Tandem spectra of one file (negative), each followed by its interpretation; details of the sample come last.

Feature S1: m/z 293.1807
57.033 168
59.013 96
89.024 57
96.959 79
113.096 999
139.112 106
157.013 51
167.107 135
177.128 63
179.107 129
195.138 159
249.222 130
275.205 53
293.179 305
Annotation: Unknown. The spectrum may be mixed. RT 466 s. Energy setting: 40.

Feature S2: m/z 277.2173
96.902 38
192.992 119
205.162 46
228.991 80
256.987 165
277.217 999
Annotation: Best ion formula, uncertain: C18H29O2-. The spectrum may be mixed. RT 466 s. Energy setting: 40.

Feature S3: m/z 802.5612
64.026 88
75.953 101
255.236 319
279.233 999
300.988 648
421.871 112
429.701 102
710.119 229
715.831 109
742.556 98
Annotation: Composition C43H81NO10P-; not identified further. RT 467 s. Energy setting: 40.

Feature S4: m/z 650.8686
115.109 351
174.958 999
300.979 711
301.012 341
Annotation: Reads as inorganic or metal-containing ion. Estimated probability 0.65. RT 466 s. Energy setting: 40.

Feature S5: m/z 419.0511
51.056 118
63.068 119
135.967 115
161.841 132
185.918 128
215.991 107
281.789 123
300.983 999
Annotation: Reads as inorganic or metal-containing ion. Estimated probability 0.65. The spectrum may be mixed. RT 467 s. Energy setting: 40.

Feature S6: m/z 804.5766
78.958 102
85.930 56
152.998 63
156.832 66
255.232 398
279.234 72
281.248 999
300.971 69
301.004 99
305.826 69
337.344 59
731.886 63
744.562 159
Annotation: Composition C43H83NO10P-; not identified further. RT 466 s. Energy setting: 40.

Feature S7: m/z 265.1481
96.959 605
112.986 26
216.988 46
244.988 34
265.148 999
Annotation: Tentative formulas, best first: C12H25O4S- 0.72. The first would be C12H26O4S as [M-H]-. RT 466 s. Energy setting: 40.

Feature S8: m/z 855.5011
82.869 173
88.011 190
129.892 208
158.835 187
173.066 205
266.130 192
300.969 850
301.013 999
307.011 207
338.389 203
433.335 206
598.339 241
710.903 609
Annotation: Best ion formula, uncertain: C45H76O13P-. A better scan would help confirm this. Much of the strong signal is not assigned to this ion. The spectrum may be mixed. RT 467 s. Energy setting: 40.

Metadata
Organism or sample type: Triticum aestivum
Mass spectrometer: Thermo Q Exactive HF-X Orbitrap
Preparation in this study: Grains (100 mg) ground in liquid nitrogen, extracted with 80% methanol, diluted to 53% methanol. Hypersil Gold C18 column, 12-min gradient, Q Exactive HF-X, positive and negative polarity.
Material: grain
Method: negative polarity, C18
Strain: Zhengmai 7698
Extract: 80% methanol
Run details: sample source: wheat grains
Dataset: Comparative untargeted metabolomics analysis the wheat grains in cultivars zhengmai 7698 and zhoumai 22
